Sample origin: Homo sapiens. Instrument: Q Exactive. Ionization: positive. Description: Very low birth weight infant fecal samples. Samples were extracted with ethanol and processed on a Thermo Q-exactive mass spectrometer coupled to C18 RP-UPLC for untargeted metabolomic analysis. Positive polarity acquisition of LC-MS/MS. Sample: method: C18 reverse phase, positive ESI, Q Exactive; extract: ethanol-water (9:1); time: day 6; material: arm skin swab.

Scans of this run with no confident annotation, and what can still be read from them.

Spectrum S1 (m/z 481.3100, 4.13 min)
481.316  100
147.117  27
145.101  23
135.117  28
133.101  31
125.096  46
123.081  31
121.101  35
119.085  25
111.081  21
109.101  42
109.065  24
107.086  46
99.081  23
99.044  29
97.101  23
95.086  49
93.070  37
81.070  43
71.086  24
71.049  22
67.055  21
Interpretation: Ion formula probably C23H47NO7P+. The selected precursor is its M+1 isotope peak. Estimated probability 0.79.

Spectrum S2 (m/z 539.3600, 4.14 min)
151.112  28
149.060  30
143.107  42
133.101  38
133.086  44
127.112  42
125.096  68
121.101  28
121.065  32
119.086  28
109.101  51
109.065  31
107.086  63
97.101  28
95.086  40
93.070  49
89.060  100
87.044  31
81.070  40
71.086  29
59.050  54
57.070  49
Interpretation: Ion formula probably C30H51O8+. A better scan would help confirm this. Estimated probability 0.81.
Peak formulas, by exact mass: 57.070: C4H9+; 59.050: C3H7O+; 71.086: C5H11+; 81.070: C6H9+; 87.044: C4H7O2+; 93.070: C7H9+; 95.086: C7H11+; 97.101: C7H13+; 107.086: C8H11+; 109.065: C7H9O+; 109.101: C8H13+; 119.086: C9H11+; 121.065: C8H9O+; 127.112: C8H15O+; 133.101: C10H13+; 143.107: C8H15O2+; 149.060: C9H9O2+; 151.112: C10H15O+

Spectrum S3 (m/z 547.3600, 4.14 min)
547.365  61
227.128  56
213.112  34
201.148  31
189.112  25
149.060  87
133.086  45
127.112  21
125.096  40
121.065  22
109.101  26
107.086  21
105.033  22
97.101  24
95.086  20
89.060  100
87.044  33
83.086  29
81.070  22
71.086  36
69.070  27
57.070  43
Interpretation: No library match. Formula candidates: C32H51O7+ (100% of fragment height); C27H51N2O9+ (100% of fragment height). Small ions: 121.065 C8H9O+, 109.101 C8H13+, 107.086 C8H11+, 97.101 C7H13+, 95.086 C7H11+, 89.060 C4H9O2+, 87.044 C4H7O2+, 83.086 C6H11+, 81.070 C6H9+, 71.086 C5H11+, 69.070 C5H9+, 57.070 C4H9+. Often a marker: 89.060 (polyethylene glycol unit); isomers are possible.
